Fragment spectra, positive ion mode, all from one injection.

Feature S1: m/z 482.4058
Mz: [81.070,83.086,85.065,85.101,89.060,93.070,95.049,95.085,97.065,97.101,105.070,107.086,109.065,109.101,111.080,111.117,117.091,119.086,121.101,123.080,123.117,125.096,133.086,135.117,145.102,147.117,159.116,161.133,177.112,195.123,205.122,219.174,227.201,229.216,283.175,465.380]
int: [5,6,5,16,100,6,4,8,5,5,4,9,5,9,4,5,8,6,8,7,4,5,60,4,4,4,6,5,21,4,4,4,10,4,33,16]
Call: Likely formula C25H52O7 ([M+NH4]+, ion C25H56NO7+). RT 11.0 min.
Annotated peaks: 81.070 C6H9+; 83.086 C6H11+; 85.065 C5H9O+; 85.101 C6H13+; 93.070 C7H9+; 95.049 C6H7O+; 95.085 C7H11+; 97.065 C6H9O+; 97.101 C7H13+; 107.086 C8H11+; 109.065 C7H9O+; 109.101 C8H13+; 111.080 C7H11O+; 111.117 C8H15+; 117.091 C6H13O2+; 119.086 C9H11+; 123.117 C9H15+; 125.096 C8H13O+; 135.117 C10H15+; 145.102 C11H13+; 147.117 C11H15+; 159.116 C12H15+; 161.133 C12H17+; 195.123 C8H19O5+; 227.201 C14H27O2+; 229.216 C14H29O2+; 283.175 C12H27O7+; 465.380 C25H53O7+
Chance of each structure for C25H52O7 [M+NH4]+: CCCCCCCCCCCCCOCCOCCOCCOCCOCCOCCO 0.13; CCCCCCCCCCCC(C)OCCOCCOCCOCCOCCOCCO (in silico) 0.07; something else 0.80

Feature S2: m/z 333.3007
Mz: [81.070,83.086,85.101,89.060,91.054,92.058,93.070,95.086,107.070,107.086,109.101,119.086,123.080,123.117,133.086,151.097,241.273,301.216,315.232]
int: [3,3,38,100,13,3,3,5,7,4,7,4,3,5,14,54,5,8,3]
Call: [M+H]+ of C19H40O4; a weak lead is 2-[2-(2-tridecoxyethoxy)ethoxy]ethanol, CCCCCCCCCCCCCOCCOCCOCCO or something close to it. RT 11.0 min.
Annotated peaks: 85.101 C6H13+; 91.054 C7H7+; 95.086 C7H11+; 107.070 C4H11O3+; 109.101 C8H13+; 123.117 C9H15+; 151.097 C6H15O4+
Chance of each structure for C19H40O4 [M+H]+: 2-[2-(2-tridecoxyethoxy)ethoxy]ethanol, CCCCCCCCCCCCCOCCOCCOCCO 0.60; 2-[2-[2-(11-methyldodecoxy)ethoxy]ethoxy]ethanol, CC(C)CCCCCCCCCCOCCOCCOCCO 0.04; something else 0.36

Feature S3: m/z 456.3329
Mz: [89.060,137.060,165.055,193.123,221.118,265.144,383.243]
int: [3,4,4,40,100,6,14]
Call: Tentative composition C25H46NO6+. RT 11.0 min.
Annotated peaks: 193.123 C12H17O2+; 221.118 C13H17O3+; 383.243 C21H35O6+

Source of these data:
Source given for the study: environmental samples
Mass spectrometer: Q Exactive
Preparation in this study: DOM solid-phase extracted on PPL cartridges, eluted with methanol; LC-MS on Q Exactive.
Setting: water depth 2 m
Extract: PPL solid-phase extraction, methanol
Material: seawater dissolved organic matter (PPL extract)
Data set: DOM - Patagonia Fjord
Keywords: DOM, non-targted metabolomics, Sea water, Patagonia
